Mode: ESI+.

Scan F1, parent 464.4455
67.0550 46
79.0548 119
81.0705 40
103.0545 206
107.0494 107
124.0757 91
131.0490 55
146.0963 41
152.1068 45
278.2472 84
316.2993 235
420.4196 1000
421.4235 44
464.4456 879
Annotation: Tentative formulas, best first: C30H58NO2+ 0.85. Under C30H58NO2+: fragments: 420.4196 C28H54NO+, 278.2472 C18H32NO+, 152.1068 C9H14NO+, 146.0963 C10H12N+, 124.0757 C7H10NO+, 107.0494 C7H7O+, 103.0545 C8H7+, 81.0705 C6H9+, 79.0548 C6H7+, 67.0550 C5H7+. Collision energy 27.5.

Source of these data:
Species named by the depositors: Coriandrum sativum
Acquired on: Q Exactive
Title: Reference metabolome of Coriandrum sativum, several tissues, redundant spectra removed
